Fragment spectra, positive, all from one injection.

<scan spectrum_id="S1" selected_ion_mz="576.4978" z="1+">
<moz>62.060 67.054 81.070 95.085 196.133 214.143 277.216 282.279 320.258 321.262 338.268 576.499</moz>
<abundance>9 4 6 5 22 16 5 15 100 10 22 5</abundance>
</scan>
Tentative composition C36H66NO4+. A better scan would help confirm this. Elutes at 10.2 min.
Annotated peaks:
- 576.499 C36H66NO4+ precursor
- 338.268 C20H36NO3+
- 320.258 C20H34NO2+
- 282.279 C18H36NO+
- 277.216 C18H29O2+
- 214.143 C11H20NO3+
- 196.133 C11H18NO2+
- 95.085 C7H11+
- 81.070 C6H9+
- 67.054 C5H7+

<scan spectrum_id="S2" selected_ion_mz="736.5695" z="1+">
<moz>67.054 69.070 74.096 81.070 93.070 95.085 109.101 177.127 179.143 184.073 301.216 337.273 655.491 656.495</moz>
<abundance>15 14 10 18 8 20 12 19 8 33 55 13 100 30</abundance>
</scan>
Small ions: 109.101 C8H13+, 95.085 C7H11+, 93.070 C7H9+, 81.070 C6H9+, 74.096 C4H12N+, 69.070 C5H9+, 67.054 C5H7+. Elutes at 10.2 min.

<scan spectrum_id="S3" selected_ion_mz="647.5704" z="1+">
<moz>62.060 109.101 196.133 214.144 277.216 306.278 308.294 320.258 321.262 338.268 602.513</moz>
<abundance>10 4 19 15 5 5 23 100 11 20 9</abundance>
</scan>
Tentative composition C40H75N2O4+. Elutes at 10.2 min.
Annotated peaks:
- 602.513 C38H68NO4+
- 338.268 C20H36NO3+
- 320.258 C20H34NO2+
- 308.294 C20H38NO+
- 306.278 C20H36NO+
- 277.216 C18H29O2+
- 214.144 C11H20NO3+
- 196.133 C11H18NO2+
- 109.101 C8H13+
- 62.060 C2H8NO+

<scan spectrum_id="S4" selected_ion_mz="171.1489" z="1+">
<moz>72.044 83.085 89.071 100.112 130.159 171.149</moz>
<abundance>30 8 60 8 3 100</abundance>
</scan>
[M+H]+ of C9H18N2O; best candidate, uncertain: 3-Cyclohexyl-1,1-dimethylurea, CN(C)C(=O)NC1CCCCC1. Elutes at 10.3 min.
Ranked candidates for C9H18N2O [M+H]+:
- 3-Cyclohexyl-1,1-dimethylurea, CN(C)C(=O)NC1CCCCC1 (0.52)
- not listed (0.48)
Annotated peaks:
- 171.149 C9H19N2O+ precursor
- 100.112 C6H14N+
- 89.071 C3H9N2O+
- 83.085 C6H11+
- 72.044 C3H6NO+

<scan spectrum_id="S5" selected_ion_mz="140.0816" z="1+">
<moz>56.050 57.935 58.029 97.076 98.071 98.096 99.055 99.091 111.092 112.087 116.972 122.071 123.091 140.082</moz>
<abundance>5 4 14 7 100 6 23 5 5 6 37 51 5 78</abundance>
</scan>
C6H10N3O+; most likely C6H9N3O as [M+H]+. No structure assigned. Elutes at 10.3 min.
Annotated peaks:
- 140.082 C6H10N3O+ precursor
- 122.071 C6H8N3+
- 112.087 C5H10N3+
- 99.055 C4H7N2O+
- 98.071 C4H8N3+
- 97.076 C5H9N2+
- 58.029 C2H4NO+
- 56.050 C3H6N+

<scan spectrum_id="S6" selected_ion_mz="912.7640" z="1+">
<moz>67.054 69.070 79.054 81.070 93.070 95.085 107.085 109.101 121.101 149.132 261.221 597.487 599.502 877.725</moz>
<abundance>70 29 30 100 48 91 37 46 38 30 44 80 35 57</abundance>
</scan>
C57H102NO7+; most likely C57H98O7 as [M+NH4]+. No structure assigned. Elutes at 10.3 min.
Annotated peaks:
- 877.725 C57H97O6+
- 599.502 C39H67O4+
- 597.487 C39H65O4+
- 261.221 C18H29O+
- 149.132 C11H17+
- 109.101 C8H13+
- 107.085 C8H11+
- 95.085 C7H11+
- 93.070 C7H9+
- 81.070 C6H9+
- 79.054 C6H7+
- 69.070 C5H9+
- 67.054 C5H7+

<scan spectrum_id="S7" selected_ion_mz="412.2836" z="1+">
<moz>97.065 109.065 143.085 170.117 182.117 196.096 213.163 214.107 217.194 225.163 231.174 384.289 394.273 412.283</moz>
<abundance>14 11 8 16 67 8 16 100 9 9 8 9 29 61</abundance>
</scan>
Ion formula C26H38NO3+; adduct and structure open. Likely class: Prenol lipids. Elutes at 10.3 min.
Annotated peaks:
- 412.283 C26H38NO3+ precursor
- 394.273 C26H36NO2+
- 384.289 C25H38NO2+
- 231.174 C16H23O+
- 225.163 C17H21+
- 217.194 C16H25+
- 213.163 C16H21+
- 196.096 C10H14NO3+
- 182.117 C10H16NO2+
- 170.117 C9H16NO2+
- 143.085 C11H11+
- 109.065 C7H9O+
- 97.065 C6H9O+

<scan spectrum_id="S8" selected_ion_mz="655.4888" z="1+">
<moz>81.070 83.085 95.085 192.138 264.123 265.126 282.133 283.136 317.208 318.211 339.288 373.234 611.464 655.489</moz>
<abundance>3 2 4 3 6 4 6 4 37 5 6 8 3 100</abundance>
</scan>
Tentative composition C39H68NaO6+. Elutes at 10.4 min.
Annotated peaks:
- 655.489 C39H68NaO6+ precursor
- 373.234 C21H34NaO4+
- 339.288 C21H39O3+
- 317.208 C18H30NaO3+
- 95.085 C7H11+
- 83.085 C6H11+
- 81.070 C6H9+

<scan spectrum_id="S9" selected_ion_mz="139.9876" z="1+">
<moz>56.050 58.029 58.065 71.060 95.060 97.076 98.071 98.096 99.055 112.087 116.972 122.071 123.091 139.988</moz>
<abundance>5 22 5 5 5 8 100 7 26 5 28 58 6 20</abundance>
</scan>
No confident match or formula. Elutes at 10.5 min.

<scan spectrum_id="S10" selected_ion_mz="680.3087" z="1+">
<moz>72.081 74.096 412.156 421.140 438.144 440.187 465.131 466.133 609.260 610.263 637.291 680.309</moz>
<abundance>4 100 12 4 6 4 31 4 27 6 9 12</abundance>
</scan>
Candidate ion formulas, none certain: C34H50NO11S+, score 0.15. Small ions: 74.096 C4H12N+. Elutes at 10.5 min.

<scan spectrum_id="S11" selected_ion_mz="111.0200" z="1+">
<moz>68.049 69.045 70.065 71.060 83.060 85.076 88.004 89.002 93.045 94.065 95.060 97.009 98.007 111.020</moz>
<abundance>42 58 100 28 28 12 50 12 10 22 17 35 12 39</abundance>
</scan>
Unknown. Elutes at 10.5 min.

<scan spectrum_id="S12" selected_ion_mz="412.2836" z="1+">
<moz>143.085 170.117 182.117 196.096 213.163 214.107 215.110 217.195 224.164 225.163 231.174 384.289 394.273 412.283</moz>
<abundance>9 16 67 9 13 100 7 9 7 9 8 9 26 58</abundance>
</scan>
Ion formula C26H38NO3+; adduct and structure open. Elutes at 10.5 min.
Annotated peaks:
- 412.283 C26H38NO3+ precursor
- 394.273 C26H36NO2+
- 384.289 C25H38NO2+
- 231.174 C16H23O+
- 225.163 C17H21+
- 224.164 C13H22NO2+
- 217.195 C16H25+
- 213.163 C16H21+
- 196.096 C10H14NO3+
- 182.117 C10H16NO2+
- 170.117 C9H16NO2+
- 143.085 C11H11+

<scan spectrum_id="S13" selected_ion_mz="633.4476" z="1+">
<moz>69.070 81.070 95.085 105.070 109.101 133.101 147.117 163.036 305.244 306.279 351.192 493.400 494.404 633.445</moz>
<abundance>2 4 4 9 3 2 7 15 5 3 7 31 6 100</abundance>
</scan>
C39H62NaO5+; most likely C39H62O5 as [M+Na]+. No structure assigned. Elutes at 10.6 min.
Annotated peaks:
- 633.445 C39H62NaO5+ precursor
- 493.400 C32H54NaO2+
- 351.192 C21H28NaO3+
- 305.244 C18H34NaO2+
- 163.036 C7H8NaO3+
- 147.117 C11H15+
- 133.101 C10H13+
- 109.101 C8H13+
- 105.070 C8H9+
- 95.085 C7H11+
- 81.070 C6H9+
- 69.070 C5H9+

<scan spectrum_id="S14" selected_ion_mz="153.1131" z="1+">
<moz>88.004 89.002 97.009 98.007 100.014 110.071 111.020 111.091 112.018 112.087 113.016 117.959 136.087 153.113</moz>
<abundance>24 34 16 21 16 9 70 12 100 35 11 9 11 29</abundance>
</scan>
Ion formula C7H13N4+; adduct and structure open. A better scan would help confirm this. Much of the strong signal is not assigned to this ion. Elutes at 10.6 min.

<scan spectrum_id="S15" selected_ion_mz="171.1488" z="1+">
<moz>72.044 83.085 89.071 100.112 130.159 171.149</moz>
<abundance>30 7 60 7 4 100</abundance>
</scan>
[M+H]+ of C9H18N2O; best candidate, uncertain: 3-Cyclohexyl-1,1-dimethylurea, CN(C)C(=O)NC1CCCCC1. Elutes at 10.6 min.
Ranked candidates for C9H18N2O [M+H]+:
- 3-Cyclohexyl-1,1-dimethylurea, CN(C)C(=O)NC1CCCCC1 (0.53)
- not listed (0.47)
Annotated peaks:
- 171.149 C9H19N2O+ precursor
- 100.112 C6H14N+
- 89.071 C3H9N2O+
- 83.085 C6H11+
- 72.044 C3H6NO+

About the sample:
Source: Alternaria
MS platform: Q Exactive
This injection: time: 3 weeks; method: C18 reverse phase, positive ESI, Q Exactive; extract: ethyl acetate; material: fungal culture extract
Dataset: Chemical and Genetic Fungal Diversity
Keywords: LCMS, ALTERNARIA
